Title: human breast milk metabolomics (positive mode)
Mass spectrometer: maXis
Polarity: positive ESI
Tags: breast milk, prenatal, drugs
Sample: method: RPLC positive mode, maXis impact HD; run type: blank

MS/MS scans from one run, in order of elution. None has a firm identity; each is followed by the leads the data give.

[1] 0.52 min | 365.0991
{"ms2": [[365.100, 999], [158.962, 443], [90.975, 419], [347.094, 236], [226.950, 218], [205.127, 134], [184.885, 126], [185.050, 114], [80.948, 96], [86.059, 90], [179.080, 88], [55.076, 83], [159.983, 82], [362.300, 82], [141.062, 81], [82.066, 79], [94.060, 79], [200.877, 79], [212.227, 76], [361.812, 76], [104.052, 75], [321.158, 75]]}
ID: By mass alone: 86.059 C4H8NO+, 82.066 C5H8N+.

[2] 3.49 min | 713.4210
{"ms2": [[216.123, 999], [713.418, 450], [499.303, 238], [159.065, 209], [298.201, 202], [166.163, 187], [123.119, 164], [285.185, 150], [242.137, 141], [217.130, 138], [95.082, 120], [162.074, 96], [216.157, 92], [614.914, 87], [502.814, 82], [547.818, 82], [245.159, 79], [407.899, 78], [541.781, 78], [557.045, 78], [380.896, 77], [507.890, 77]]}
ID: By mass alone: 123.119 C9H15+.

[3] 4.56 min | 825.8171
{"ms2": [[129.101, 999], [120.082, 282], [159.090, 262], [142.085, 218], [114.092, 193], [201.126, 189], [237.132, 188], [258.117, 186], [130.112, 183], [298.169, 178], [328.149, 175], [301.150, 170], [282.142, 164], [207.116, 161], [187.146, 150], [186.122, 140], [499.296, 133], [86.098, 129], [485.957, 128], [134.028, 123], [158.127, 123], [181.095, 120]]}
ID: By mass alone: 120.082 C8H10N+, 86.098 C5H12N+. Possible markers: 120.082 (phenylalanine immonium).

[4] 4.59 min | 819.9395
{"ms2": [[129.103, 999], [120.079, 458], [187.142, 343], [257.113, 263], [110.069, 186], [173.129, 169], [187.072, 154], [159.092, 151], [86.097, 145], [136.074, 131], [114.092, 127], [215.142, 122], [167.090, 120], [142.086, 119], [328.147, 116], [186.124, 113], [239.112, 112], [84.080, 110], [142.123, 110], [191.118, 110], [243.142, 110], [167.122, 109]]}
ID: By mass alone: 86.097 C5H12N+, 84.080 C5H10N+.

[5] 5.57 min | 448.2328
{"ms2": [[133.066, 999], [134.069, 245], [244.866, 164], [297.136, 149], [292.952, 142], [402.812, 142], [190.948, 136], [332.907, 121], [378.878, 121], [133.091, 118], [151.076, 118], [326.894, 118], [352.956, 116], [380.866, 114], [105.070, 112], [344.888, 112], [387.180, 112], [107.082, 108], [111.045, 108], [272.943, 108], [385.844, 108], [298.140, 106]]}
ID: Tentative composition C24H34NO7+. This ion alone may not settle the call. Some main peaks are unassigned, so the spectrum may be mixed.

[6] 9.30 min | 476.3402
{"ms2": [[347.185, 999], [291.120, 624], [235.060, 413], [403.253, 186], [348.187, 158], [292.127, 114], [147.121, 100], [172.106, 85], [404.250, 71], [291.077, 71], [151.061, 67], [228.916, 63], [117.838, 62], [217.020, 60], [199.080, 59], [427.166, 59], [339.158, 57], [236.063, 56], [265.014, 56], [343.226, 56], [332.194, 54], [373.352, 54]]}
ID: Ranked ion formulas (unconfirmed): C28H46NO5+ (50% of fragment height).
